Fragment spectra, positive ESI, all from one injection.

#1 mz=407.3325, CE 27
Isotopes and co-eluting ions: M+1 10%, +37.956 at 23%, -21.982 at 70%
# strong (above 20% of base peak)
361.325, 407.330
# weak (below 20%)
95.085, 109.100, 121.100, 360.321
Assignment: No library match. Formula: undetermined. Losses from the precursor: CH2O2 to 361.325. Low-mass fragments fit 109.100 C8H13+. RT 7.1 min.

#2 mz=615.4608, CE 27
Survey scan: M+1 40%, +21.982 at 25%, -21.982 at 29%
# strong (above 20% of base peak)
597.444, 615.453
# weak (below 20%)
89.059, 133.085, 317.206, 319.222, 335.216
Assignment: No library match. Formula: undetermined. Low-mass fragments fit 133.085 C6H13O3+, 89.059 C4H9O2+. RT 7.0 min.

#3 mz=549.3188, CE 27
# strong (above 20% of base peak)
549.316 [C32H46NaO6+ precursor]
# weak (below 20%)
148.838, 148.847, 148.858, 211.093 [C9H16NaO4+], 267.118 [C12H20NaO5+], 339.287 [C21H39O3+], 361.268, 401.228 [C22H34NaO5+]
Assignment: Ion C32H46NaO6+, likely [M+Na]+ of C32H46O6; structure open. This ion alone may not settle the call. Estimated probability 0.73. The spectrum may be mixed. RT 7.0 min.

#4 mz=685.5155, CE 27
# strong (above 20% of base peak)
95.085 [C7H11+], 121.100 [C9H13+], 129.065 [C5H9N2O2+], 130.049 [C5H8NO3+], 133.100 [C10H13+], 147.076 [C5H11N2O3+], 161.131 [C12H17+], 227.126 [C12H19O4+], 241.193 [C18H25+], 259.204 [C18H27O+], 277.214 [C18H29O2+], 278.218, 333.200 [C15H29N2O6+], 337.272 [C21H37O3+], 338.274, 349.196, 352.254, 389.227, 492.373
# weak (below 20%)
147.116 [C11H15+], 319.221 [C15H31N2O5+], 532.406
Assignment: Ion C41H69N2O6+, likely [M+H]+ of C41H68N2O6; structure open. Class: Carboxylic acids and derivatives. This scan alone may not settle the call. Estimated probability 0.81. The spectrum may be mixed. RT 7.1 min.
Candidates for C41H68N2O6 [M+H]+, with the chance of each: CCCCCC=CCC=CCCCCCCCC(=O)OC(C)C=CCC=CCC=CCCCCCCCC(=O)NC(CCC(N)=O)C(=O)O: 0.30 | not listed: 0.70

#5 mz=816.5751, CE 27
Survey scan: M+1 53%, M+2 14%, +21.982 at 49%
# strong (above 20% of base peak)
184.072 [C5H15NO4P+]
# weak (below 20%)
816.569 [C44H83NO10P+ precursor]
Assignment: Likely the lipid PC 36:3;O2 (C44H82NO10P, [M+H]+). Estimated probability 0.88. RT 7.1 min.

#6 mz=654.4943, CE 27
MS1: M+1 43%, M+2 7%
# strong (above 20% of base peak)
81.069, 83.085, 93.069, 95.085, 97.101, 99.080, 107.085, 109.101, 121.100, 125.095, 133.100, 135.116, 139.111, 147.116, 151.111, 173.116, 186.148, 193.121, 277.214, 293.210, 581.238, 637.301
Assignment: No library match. Formula: undetermined. Low-mass fragments fit 151.111 C10H15O+, 147.116 C11H15+, 139.111 C9H15O+, 135.116 C10H15+, 133.100 C10H13+, 125.095 C8H13O+, 121.100 C9H13+, 109.101 C8H13+, 107.085 C8H11+, 99.080 C6H11O+, 97.101 C7H13+, 95.085 C7H11+, 93.069 C7H9+, 83.085 C6H11+, 81.069 C6H9+. RT 7.1 min.

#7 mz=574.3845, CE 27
# strong (above 20% of base peak)
104.106 [C5H14NO+], 146.981 [C2H5NaO4P+], 515.307 [C25H49NaO7P+ (loss of C3H9N)], 574.380 [C28H58NNaO7P+ precursor]
# weak (below 20%)
86.096 [C5H12N+], 147.116 [C11H15+], 369.333 [C23H45O3+], 388.327, 556.440
Assignment: Ion C28H58NNaO7P+, likely [M+Na]+ of C28H58NO7P; structure open. Class: Glycerophospholipids. This scan alone may not settle the call. Estimated probability 0.79. The spectrum may be mixed. RT 7.1 min.
Candidates for C28H58NO7P [M+Na]+, with the chance of each: CC(C)CCCCCCCCCCCCCC(C)CC(=O)OCC(O)COP(=O)([O-])OCC[N+](C)(C)C: 0.18 | CCCCCCCCCCCCCCCCOC(C)(C)C(COP(=O)([O-])OCC[N+](C)(C)C)OC(C)=O: 0.06 | not listed: 0.76

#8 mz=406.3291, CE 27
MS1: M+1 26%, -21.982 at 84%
# strong (above 20% of base peak)
360.321 [C22H43NNaO+ (loss of CH2O2)], 406.326 [C23H45NNaO3+ precursor]
Assignment: Ion C23H45NNaO3+, likely [M+Na]+ of C23H45NO3; structure open. This ion alone may not settle the call. Estimated probability 0.86. RT 7.1 min.

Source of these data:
Organism or sample type: Helicoverpa armigera
Instrument: Thermo Fusion Tribrid Orbitrap
Run details: time: early response (0.5-6 h); medium: artificial diet; method: positive mode; material: whole larvae; treatment: artificial diet (control); chromatography: Reversed phase; ACQUITY UPLC HSS T3 (100 x 2.1mm,1.8um)
Study: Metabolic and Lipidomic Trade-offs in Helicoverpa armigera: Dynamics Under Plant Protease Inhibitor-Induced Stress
